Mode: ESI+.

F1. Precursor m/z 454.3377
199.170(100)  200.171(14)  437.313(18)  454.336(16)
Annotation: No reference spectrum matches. No formula scored well. Neutral losses: NH3 to 437.313. tR 351 s.

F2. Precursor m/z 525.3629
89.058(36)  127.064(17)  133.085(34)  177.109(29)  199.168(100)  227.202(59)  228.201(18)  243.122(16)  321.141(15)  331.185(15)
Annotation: Tentative composition C26H53O10+. Much of the strong signal is not assigned to this ion. tR 352 s.

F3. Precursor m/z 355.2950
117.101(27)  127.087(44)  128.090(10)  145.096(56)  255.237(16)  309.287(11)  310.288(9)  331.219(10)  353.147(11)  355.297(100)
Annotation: Tentative composition C20H39N2O3+. tR 367 s.

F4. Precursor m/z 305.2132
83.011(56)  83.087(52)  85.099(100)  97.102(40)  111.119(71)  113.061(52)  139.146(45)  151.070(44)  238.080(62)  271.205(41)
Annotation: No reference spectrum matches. No formula scored well. Fragments with one fitting formula: 113.061 C6H9O2+, 97.102 C7H13+. tR 378 s.

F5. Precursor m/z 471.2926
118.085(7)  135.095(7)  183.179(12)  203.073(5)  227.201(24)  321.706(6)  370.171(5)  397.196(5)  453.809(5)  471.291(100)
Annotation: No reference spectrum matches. No formula scored well. Fragments with one fitting formula: 118.085 C5H12NO2+. tR 380 s.

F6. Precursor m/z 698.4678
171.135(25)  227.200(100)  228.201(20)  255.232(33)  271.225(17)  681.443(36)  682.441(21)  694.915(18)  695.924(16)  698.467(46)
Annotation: Tentative composition C34H68NO13+. The call may need more than this one scan. Confidence 0.53. tR 394 s.

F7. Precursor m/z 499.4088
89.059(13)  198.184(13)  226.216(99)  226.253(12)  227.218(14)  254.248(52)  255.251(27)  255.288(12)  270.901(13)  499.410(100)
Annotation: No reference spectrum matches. Tentative formulas, best first: C28H55N2O5+ (47% of fragment height). Fragments with one fitting formula: 89.059 C4H9O2+. tR 429 s.

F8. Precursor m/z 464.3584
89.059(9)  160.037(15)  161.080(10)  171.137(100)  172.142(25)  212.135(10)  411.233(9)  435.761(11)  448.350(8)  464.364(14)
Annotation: Tentatively Tetraethylene glycol di(2-ethylhexanoate), CCCCC(CC)C(=O)OCCOCCOCCOCCOC(=O)C(CC)CCCC (C24H46O7, [M+NH4]+). Confidence 0.54. tR 463 s.
Ranked candidates for C24H46O7 [M+NH4]+: 54% Tetraethylene glycol di(2-ethylhexanoate), CCCCC(CC)C(=O)OCCOCCOCCOCCOC(=O)C(CC)CCCC | 7% 2-[2-[2-(2-octanoyloxyethoxy)ethoxy]ethoxy]ethyl octanoate, CCCCCCCC(=O)OCCOCCOCCOCCOC(=O)CCCCCCC | 4% CC(C)CCCCC(=O)OCCOCCOCCOCCOC(=O)CCCCC(C)C | 35% something else

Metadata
Species named by the depositors: Homo sapiens
Instrument: maXis
Run details: material: personal beauty product; method: UPLC-Q-TOF maXis positive mode
Dataset: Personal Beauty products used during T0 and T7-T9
